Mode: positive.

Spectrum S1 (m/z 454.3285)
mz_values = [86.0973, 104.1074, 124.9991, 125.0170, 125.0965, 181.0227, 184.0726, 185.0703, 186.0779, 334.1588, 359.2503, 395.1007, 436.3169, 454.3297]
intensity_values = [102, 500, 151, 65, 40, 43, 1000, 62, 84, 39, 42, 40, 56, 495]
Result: Likely the lipid LPC O-14:0 (C22H48NO6P, [M+H]+). Eluted at 365 s.
Fragment ions: m/z 86.0973 C5H12N+ | m/z 104.1074 C5H14NO+ | m/z 124.9991 C2H6O4P+ | m/z 436.3169 C22H47NO5P+ | m/z 454.3297 C22H49NO6P+ precursor

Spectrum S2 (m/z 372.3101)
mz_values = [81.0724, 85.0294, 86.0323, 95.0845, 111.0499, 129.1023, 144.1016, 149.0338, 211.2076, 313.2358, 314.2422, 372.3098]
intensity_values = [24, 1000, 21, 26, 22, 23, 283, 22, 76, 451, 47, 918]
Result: Tentative composition C21H42NO4+. This scan alone may not settle the call. Eluted at 367 s.
Fragment ions: m/z 85.0294 C4H5O2+ | m/z 144.1016 C7H14NO2+ | m/z 211.2076 C14H27O+ | m/z 313.2358 C18H33O4+ | m/z 372.3098 C21H42NO4+ precursor

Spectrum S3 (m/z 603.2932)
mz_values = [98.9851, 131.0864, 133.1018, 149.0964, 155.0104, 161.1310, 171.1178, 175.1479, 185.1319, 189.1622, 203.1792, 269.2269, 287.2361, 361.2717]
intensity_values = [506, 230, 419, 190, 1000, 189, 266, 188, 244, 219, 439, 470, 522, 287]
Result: Tentative composition C29H48O11P+. Eluted at 369 s.
Fragment ions: m/z 98.9851 H4O4P+ | m/z 131.0864 C10H11+ | m/z 133.1018 C10H13+ | m/z 149.0964 C10H13O+ | m/z 155.0104 C3H8O5P+ | m/z 161.1310 C12H17+ | m/z 171.1178 C13H15+ | m/z 175.1479 C13H19+ | m/z 185.1319 C14H17+ | m/z 189.1622 C14H21+ | m/z 203.1792 C15H23+ | m/z 269.2269 C20H29+ | m/z 287.2361 C20H31O+ | m/z 361.2717 C23H37O3+

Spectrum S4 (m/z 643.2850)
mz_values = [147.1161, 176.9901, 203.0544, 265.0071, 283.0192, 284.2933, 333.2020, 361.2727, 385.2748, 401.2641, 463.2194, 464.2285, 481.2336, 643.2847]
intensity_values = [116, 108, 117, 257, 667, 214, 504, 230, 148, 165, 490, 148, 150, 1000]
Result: Likely the lipid LPI 20:4 (C29H49O12P, [M+Na]+). This scan alone may not settle the call. Eluted at 371 s.
Fragment ions: m/z 333.2020 C18H30NaO4+ | m/z 481.2336 C23H39NaO7P+ | m/z 643.2847 C29H49NaO12P+ precursor

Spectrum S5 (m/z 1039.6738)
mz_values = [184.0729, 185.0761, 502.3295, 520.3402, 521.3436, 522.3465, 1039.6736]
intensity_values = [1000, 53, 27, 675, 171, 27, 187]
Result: Tentative composition C52H101N2O14P2+. Likely class: Glycerophospholipids. Eluted at 373 s.

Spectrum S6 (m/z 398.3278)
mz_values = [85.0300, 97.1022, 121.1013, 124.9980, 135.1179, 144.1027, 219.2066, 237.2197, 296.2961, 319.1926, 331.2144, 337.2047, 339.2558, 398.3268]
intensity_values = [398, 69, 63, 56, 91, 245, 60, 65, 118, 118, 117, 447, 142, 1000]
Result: Tentative composition C23H44NO4+. Eluted at 378 s.
Fragment ions: m/z 85.0300 C4H5O2+ | m/z 97.1022 C7H13+ | m/z 121.1013 C9H13+ | m/z 135.1179 C10H15+ | m/z 144.1027 C7H14NO2+ | m/z 237.2197 C16H29O+ | m/z 296.2961 C19H38NO+ | m/z 339.2558 C20H35O4+ | m/z 398.3268 C23H44NO4+ precursor

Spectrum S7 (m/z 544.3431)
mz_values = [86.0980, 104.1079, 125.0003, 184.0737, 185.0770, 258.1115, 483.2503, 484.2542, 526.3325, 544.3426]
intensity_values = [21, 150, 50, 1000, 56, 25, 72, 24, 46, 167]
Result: Likely the lipid LPC 20:4 (C28H50NO7P, [M+H]+). Eluted at 379 s.
Fragment ions: m/z 104.1079 C5H14NO+ | m/z 125.0003 C2H6O4P+ | m/z 526.3325 C28H49NO6P+ | m/z 544.3426 C28H51NO7P+ precursor

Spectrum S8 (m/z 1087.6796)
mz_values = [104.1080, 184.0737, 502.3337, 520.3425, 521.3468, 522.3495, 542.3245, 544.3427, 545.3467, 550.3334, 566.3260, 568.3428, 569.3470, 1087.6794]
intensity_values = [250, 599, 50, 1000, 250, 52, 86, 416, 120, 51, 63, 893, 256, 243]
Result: Composition C56H101N2O14P2+; not identified further. This scan alone may not settle the call. Much of the strong signal is not assigned to this ion. Eluted at 381 s.

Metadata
Organism: Mus musculus
MS platform: impact
Study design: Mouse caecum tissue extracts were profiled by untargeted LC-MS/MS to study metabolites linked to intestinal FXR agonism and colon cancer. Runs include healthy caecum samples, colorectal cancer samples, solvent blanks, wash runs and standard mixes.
Health: colorectal cancer
Method: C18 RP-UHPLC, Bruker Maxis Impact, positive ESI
Material: caecum tissue
Extract: methanol-water (1:1)
Dataset: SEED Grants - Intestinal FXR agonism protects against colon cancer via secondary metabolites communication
